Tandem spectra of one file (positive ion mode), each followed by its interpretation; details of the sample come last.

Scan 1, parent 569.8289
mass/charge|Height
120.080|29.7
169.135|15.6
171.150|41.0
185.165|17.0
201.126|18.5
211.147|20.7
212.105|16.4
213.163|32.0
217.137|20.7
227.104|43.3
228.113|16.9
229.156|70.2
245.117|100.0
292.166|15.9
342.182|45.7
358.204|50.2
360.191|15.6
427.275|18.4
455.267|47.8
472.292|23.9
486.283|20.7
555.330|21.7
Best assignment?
Fragments with one fitting formula: 171.150 C9H19N2O+, 169.135 C9H17N2O+. No confident formula. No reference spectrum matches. Observed at 237 s.

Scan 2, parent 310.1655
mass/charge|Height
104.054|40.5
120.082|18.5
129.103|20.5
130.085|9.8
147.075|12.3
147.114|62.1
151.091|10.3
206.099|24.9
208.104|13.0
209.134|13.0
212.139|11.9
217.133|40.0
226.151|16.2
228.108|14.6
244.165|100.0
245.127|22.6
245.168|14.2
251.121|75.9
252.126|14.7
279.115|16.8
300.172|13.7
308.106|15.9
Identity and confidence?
Fragments with one fitting formula: 129.103 C6H13N2O+, 120.082 C8H10N+. Possible markers: 120.082 (phenylalanine immonium). No confident formula. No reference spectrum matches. Observed at 168 s.

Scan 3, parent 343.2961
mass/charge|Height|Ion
95.084|2.0|
153.105|2.9|
154.975|3.6|
155.879|1.8|
183.176|10.7|
198.874|2.5|
212.121|3.1|
222.061|2.3|
240.234|100.0|C15H30NO+ (C4H9NO2 lost)
240.859|1.2|
240.934|3.9|
241.235|17.7|
242.233|2.9|
242.254|3.6|
243.175|2.3|
251.007|3.2|
318.180|3.7|
Annotation?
Ion formula probably C19H39N2O3+. The call may need more than this one scan. Confidence 0.55. Observed at 290 s.

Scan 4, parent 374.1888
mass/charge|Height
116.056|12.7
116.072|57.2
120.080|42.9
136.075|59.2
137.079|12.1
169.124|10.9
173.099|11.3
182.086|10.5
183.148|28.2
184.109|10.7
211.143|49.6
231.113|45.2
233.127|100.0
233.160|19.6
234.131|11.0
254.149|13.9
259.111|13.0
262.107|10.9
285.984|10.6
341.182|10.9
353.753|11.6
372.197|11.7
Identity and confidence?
Fragments with one fitting formula: 116.072 C5H10NO2+. No confident formula. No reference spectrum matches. Observed at 238 s.

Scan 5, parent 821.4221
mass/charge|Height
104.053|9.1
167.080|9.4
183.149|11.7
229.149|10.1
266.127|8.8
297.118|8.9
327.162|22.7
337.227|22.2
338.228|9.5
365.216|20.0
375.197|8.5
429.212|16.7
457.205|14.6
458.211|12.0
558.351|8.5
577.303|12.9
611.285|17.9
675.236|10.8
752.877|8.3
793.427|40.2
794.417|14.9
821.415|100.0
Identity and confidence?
Neutral losses: HCN to 794.417, CO to 793.427. No confident formula. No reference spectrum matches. Observed at 254 s.

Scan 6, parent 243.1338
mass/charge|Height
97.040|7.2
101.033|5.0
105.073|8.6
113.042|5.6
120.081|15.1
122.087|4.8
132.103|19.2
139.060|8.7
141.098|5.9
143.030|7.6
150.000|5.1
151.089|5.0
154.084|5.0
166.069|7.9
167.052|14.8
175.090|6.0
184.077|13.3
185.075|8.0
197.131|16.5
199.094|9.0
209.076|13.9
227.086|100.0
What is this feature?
Ion formula probably C11H19N2O4+. Much of the strong signal is not assigned to this ion. Observed at 149 s.

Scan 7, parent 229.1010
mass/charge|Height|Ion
97.076|1.2|
98.062|1.2|
123.988|1.2|
125.070|39.0|C6H9N2O+ (C4H8OS lost)
126.073|2.6|
137.108|1.4|
139.086|1.1|
143.069|1.3|
153.074|1.5|
153.101|16.3|
153.996|1.3|
154.106|2.2|
155.096|1.1|
160.037|1.1|
173.999|1.7|
181.097|100.0|C9H13N2O2+ (CH4S lost)
182.050|1.3|
182.099|11.9|
183.100|2.0|
209.073|1.1|
214.032|1.2|
229.100|1.2|C10H17N2O2S+ (precursor)
What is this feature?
Tentatively cyclo(methionylpropyl), CSCCC1NC(=O)C2CCCN2C1=O or a related isomer (C10H16N2O2S, [M+H]+). Confidence 0.59. Observed at 134 s.
Structure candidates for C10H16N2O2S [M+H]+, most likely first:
cyclo(methionylpropyl), CSCCC1NC(=O)C2CCCN2C1=O (59%)
none of these (41%)

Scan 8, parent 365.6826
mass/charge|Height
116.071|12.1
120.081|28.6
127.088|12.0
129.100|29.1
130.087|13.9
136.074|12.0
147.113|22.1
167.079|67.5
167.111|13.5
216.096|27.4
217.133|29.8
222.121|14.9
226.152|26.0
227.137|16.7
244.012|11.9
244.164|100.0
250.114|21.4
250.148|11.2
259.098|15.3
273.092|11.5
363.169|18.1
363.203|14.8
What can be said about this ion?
Fragments with one fitting formula: 120.081 C8H10N+, 116.071 C5H10NO2+. Possible markers: 120.081 (phenylalanine immonium). No confident formula. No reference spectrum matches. Observed at 173 s.

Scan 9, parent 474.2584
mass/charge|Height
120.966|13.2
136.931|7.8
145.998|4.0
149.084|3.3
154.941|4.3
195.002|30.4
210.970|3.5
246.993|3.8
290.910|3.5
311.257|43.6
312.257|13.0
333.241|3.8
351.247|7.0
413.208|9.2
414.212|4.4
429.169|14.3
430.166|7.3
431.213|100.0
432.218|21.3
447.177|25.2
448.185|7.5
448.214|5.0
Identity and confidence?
Ion formula C21H42NNaO7P+; adduct and structure open. Observed at 338 s.

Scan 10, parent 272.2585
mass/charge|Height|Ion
100.078|10.9|
100.121|3.2|
115.051|3.4|
115.094|4.2|
118.088|11.7|C5H12NO2+ (C11H22 lost)
122.105|4.8|
159.107|1.5|
171.042|3.6|
185.871|2.7|
189.023|3.4|
210.898|3.0|
211.995|3.7|
224.093|4.5|
254.247|100.0|C16H32NO+ (H2O lost)
255.253|15.5|
256.253|7.7|
270.049|3.0|
272.261|17.3|C16H34NO2+ (precursor)
Identity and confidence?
Ion formula C16H34NO2+; adduct and structure open. This scan alone may not settle the call. Confidence 0.93. Observed at 302 s.

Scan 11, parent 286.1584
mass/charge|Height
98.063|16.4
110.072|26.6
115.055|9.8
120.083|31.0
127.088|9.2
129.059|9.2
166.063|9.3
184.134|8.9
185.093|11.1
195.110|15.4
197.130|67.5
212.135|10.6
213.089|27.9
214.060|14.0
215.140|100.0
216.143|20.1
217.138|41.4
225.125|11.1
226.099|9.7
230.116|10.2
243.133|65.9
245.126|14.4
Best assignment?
Fragments with one fitting formula: 127.088 C6H11N2O+, 115.055 C9H7+. No confident formula. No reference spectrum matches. Observed at 149 s.

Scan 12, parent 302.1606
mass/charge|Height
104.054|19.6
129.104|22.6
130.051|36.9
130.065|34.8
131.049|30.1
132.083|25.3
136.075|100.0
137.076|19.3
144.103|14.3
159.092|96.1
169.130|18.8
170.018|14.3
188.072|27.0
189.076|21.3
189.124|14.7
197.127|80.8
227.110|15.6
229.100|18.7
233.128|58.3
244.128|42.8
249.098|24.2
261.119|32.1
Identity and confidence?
Fragments with one fitting formula: 130.065 C9H8N+. Possible markers: 130.065 (indole methylene). No confident formula. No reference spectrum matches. Observed at 150 s.

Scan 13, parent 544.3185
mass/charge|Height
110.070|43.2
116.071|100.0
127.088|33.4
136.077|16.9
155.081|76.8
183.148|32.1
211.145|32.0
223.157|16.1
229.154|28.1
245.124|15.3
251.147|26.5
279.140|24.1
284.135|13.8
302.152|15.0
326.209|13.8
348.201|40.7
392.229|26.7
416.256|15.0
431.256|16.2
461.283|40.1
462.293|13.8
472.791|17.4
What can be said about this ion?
Fragments with one fitting formula: 136.077 C8H10NO+, 127.088 C6H11N2O+, 116.071 C5H10NO2+. Possible markers: 136.077 (tyrosine immonium). No confident formula. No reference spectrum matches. Observed at 241 s.

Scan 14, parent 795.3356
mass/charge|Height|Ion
152.893|7.2|
195.979|7.7|
219.107|6.7|
359.191|6.3|C14H31O10+
385.224|6.2|C20H33O7+
409.164|100.0|
410.168|18.8|
411.190|8.7|
416.406|9.5|
511.196|6.5|
513.832|6.8|
539.994|6.8|
544.070|6.5|
563.203|6.6|
594.889|6.3|
612.877|9.3|
616.897|8.2|
707.029|7.0|
721.911|8.9|
729.935|8.0|
730.923|15.6|
755.863|6.7|
Annotation?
Ion formula probably C44H52NaO12+. This ion alone may not settle the call. Confidence 0.55. Observed at 301 s.

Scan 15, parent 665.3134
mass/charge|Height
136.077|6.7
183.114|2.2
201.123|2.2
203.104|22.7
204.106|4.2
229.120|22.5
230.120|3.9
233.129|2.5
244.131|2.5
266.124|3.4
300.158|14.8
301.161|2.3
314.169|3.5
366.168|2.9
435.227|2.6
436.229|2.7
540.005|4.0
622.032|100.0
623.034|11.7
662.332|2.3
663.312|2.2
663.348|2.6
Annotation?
Ion C30H45N6O11+, likely [M+H]+ of C30H44N6O11; structure open. Much of the strong signal is not assigned to this ion. Observed at 157 s.

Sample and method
Species: Vibrio mediterranei
Mass spectrometer: maXis
Study design: Oculina patagonica corals and the pathogens Vibrio mediterranei and Vibrio coralliilyticus were studied alone and together, in petri-dish cultures and in coral experiments at 20 and 28 °C. Corals were uninfected, infected, or exposed to vibrios enclosed in dialysis membranes. The aim was to see how Vibrio competition changes coral metabolomes.
Treatment: monoculture
Material: bacterial culture
Method: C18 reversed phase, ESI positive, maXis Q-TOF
Setting: 28 °C
Dataset: Metabolomes from O. patagonica - V. mediterranei - V. coralliilyticus co-cultures
